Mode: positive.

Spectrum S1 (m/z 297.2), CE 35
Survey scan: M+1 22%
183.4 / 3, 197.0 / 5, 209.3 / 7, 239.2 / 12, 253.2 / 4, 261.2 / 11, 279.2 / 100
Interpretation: Best ion formula, uncertain: C18H33O3+. This scan alone may not settle the call. Eluted at 72.5 min.

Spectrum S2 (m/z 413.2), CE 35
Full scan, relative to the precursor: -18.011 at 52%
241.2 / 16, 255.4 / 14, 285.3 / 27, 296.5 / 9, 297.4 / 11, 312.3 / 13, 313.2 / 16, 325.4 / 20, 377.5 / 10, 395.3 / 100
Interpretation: Best ion formula, uncertain: C18H38O8P+. This spectrum alone may not be enough to confirm it. Eluted at 72.9 min.

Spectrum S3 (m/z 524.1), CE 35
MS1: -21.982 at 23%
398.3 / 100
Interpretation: Likely multiply charged ion. This ion alone may not settle the call. Eluted at 73.1 min.

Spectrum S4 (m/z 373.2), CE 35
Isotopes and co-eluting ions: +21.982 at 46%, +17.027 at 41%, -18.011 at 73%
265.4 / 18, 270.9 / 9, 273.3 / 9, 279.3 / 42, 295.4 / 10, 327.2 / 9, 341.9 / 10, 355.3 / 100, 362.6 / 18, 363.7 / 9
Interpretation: Best ion formula, uncertain: C23H33O4+. This spectrum alone may not be enough to confirm it. Eluted at 73.6 min.

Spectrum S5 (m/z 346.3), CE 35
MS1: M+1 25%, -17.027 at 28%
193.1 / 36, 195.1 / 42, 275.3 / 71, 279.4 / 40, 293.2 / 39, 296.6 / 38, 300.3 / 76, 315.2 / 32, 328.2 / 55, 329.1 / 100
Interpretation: Best ion formula, uncertain: C18H36NO5+. This spectrum alone may not be enough to confirm it. Eluted at 73.7 min.

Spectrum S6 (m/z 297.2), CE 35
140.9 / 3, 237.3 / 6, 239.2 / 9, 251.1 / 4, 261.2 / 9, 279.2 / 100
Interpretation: Best ion formula, uncertain: C18H33O3+. This scan alone may not settle the call. Eluted at 73.9 min.

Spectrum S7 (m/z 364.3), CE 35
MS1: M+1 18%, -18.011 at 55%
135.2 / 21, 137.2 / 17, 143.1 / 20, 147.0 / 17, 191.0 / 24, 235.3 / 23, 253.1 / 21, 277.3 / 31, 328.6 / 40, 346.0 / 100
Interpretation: Best ion formula, uncertain: C18H38NO6+. This spectrum alone may not be enough to confirm it. Eluted at 73.9 min.

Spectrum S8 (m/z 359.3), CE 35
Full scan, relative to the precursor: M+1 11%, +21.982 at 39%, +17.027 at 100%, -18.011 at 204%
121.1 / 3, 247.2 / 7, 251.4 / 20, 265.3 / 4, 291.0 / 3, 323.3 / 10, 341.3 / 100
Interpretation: Best ion formula, uncertain: C23H35O3+. This spectrum alone may not be enough to confirm it. Eluted at 74.1 min.

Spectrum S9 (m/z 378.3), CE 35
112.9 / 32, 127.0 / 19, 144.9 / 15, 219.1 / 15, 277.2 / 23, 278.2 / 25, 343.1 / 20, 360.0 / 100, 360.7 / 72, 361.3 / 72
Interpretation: Best ion formula, uncertain: C19H40NO6+. This spectrum alone may not be enough to confirm it. The spectrum may be mixed. Eluted at 74.3 min.

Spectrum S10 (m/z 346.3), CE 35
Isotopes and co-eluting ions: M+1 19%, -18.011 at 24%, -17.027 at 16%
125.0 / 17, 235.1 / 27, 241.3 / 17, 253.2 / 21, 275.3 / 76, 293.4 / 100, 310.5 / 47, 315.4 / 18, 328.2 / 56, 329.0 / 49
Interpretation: Best ion formula, uncertain: C18H36NO5+. This spectrum alone may not be enough to confirm it. Eluted at 74.5 min.

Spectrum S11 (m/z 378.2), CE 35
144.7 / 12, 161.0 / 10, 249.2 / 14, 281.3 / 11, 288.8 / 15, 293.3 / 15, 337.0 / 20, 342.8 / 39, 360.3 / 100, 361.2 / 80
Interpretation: Best ion formula, uncertain: C18H36NO7+. This spectrum alone may not be enough to confirm it. The spectrum may be mixed. Eluted at 74.6 min.

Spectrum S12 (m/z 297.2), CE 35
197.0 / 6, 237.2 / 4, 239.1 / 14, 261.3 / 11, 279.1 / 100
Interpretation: Best ion formula, uncertain: C18H33O3+. This scan alone may not settle the call. Eluted at 74.7 min.

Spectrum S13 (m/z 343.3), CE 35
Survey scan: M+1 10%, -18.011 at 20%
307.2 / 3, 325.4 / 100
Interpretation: Best ion formula, uncertain: C20H39O2S+. This spectrum alone may not be enough to confirm it. Eluted at 74.7 min.

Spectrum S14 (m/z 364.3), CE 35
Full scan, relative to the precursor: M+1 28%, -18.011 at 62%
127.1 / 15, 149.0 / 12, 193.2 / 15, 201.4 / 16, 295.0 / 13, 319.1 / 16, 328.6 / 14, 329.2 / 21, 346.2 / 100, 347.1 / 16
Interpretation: Best ion formula, uncertain: C18H38NO6+. This spectrum alone may not be enough to confirm it. Eluted at 74.8 min.

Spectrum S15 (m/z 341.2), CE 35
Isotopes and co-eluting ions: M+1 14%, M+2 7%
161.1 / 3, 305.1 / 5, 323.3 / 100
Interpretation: Best ion formula, uncertain: C23H33O2+. This spectrum alone may not be enough to confirm it. Eluted at 74.9 min.

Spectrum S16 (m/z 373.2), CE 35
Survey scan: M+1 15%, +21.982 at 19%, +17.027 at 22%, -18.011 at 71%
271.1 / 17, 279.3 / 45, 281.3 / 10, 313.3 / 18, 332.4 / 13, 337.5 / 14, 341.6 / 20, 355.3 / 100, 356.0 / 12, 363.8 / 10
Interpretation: Best ion formula, uncertain: C23H33O4+. This spectrum alone may not be enough to confirm it. Eluted at 75.0 min.

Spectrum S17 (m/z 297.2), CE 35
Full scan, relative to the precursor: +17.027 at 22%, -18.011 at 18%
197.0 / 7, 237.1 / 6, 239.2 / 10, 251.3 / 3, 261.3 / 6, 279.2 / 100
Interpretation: Best ion formula, uncertain: C18H33O3+. This scan alone may not settle the call. Eluted at 75.1 min.

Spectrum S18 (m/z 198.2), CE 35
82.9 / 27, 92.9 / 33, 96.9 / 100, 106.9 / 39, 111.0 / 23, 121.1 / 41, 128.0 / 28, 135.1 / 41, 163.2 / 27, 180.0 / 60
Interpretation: Best ion formula, uncertain: C12H24NO+. This spectrum alone may not be enough to confirm it. The spectrum may be mixed. Eluted at 75.2 min.

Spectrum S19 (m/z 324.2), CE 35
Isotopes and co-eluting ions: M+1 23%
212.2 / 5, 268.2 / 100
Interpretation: Best ion formula, uncertain: C20H26N3O+. This scan alone may not settle the call. Eluted at 75.2 min.

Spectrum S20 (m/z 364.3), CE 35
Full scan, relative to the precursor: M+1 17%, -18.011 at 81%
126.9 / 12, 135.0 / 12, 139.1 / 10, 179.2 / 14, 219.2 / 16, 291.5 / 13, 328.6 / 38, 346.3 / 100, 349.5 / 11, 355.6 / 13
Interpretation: Best ion formula, uncertain: C18H38NO6+. This spectrum alone may not be enough to confirm it. Eluted at 75.2 min.

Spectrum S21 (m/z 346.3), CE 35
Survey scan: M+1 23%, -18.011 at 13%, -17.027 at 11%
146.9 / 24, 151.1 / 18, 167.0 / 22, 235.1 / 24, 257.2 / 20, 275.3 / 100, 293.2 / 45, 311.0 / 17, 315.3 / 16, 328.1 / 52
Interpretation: Best ion formula, uncertain: C18H36NO5+. This spectrum alone may not be enough to confirm it. Eluted at 75.3 min.

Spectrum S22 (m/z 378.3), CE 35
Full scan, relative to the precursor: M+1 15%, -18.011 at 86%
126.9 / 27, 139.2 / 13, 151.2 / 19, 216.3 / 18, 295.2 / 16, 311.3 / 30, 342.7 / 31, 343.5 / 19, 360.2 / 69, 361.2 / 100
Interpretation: Best ion formula, uncertain: C19H40NO6+. This spectrum alone may not be enough to confirm it. Eluted at 75.5 min.

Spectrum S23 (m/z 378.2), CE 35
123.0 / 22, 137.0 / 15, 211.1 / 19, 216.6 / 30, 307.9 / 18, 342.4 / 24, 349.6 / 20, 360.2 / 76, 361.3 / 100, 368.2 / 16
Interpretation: Best ion formula, uncertain: C18H36NO7+. This spectrum alone may not be enough to confirm it. The spectrum may be mixed. Eluted at 75.6 min.

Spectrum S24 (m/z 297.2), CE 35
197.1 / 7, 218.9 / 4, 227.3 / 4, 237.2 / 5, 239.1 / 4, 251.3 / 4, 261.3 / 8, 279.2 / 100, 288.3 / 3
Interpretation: Best ion formula, uncertain: C18H33O3+. This spectrum alone may not be enough to confirm it. Eluted at 75.9 min.

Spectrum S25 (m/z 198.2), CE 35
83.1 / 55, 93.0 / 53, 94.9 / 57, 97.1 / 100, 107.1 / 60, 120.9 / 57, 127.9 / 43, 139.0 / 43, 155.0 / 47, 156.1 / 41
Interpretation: Best ion formula, uncertain: C12H24NO+. This spectrum alone may not be enough to confirm it. Eluted at 75.9 min.

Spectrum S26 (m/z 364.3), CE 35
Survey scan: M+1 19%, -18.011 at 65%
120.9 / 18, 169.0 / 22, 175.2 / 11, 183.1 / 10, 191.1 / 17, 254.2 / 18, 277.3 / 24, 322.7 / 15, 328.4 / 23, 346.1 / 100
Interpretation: Best ion formula, uncertain: C18H38NO6+. This spectrum alone may not be enough to confirm it. Eluted at 76.1 min.

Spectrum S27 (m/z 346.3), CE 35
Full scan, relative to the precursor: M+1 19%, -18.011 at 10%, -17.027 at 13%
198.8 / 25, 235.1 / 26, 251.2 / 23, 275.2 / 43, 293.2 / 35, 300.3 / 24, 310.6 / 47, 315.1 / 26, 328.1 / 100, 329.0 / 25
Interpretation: Best ion formula, uncertain: C18H36NO5+. This spectrum alone may not be enough to confirm it. Eluted at 76.2 min.

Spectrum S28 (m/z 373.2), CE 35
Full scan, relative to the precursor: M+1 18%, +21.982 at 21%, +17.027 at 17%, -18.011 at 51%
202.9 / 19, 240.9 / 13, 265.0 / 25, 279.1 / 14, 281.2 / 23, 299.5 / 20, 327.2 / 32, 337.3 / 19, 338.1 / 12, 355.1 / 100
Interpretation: Best ion formula, uncertain: C23H33O4+. This spectrum alone may not be enough to confirm it. Eluted at 76.3 min.

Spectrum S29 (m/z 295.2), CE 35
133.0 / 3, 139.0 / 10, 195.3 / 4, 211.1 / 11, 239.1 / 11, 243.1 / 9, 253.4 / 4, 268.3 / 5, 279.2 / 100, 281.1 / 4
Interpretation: Best ion formula, uncertain: C18H31O3+. This spectrum alone may not be enough to confirm it. Eluted at 76.3 min.

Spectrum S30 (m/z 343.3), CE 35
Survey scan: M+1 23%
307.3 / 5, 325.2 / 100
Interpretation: Best ion formula, uncertain: C20H39O2S+. This spectrum alone may not be enough to confirm it. Eluted at 76.5 min.

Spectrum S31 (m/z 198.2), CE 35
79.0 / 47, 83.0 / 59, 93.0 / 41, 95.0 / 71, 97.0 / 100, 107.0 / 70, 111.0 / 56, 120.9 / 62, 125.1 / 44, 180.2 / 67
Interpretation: Best ion formula, uncertain: C12H24NO+. This spectrum alone may not be enough to confirm it. The spectrum may be mixed. Eluted at 76.5 min.

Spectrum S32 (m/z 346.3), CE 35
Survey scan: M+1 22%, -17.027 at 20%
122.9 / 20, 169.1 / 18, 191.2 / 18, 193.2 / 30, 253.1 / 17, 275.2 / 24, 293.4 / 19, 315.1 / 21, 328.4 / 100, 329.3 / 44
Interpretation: Best ion formula, uncertain: C18H36NO5+. This spectrum alone may not be enough to confirm it. Eluted at 76.6 min.

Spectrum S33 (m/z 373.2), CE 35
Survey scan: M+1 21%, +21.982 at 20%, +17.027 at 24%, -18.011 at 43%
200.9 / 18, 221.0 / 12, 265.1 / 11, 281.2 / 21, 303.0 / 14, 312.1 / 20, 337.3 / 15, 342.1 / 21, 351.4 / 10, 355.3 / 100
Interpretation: Best ion formula, uncertain: C23H33O4+. This spectrum alone may not be enough to confirm it. Eluted at 76.6 min.

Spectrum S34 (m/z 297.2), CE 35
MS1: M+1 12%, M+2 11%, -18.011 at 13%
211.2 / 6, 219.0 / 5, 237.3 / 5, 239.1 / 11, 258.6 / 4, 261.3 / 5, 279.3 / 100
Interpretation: Best ion formula, uncertain: C18H33O3+. This scan alone may not settle the call. Eluted at 76.7 min.

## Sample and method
MS platform: LTQ-FT (Thermo Fisher Scientific)
Run details: blank or medium control
Title: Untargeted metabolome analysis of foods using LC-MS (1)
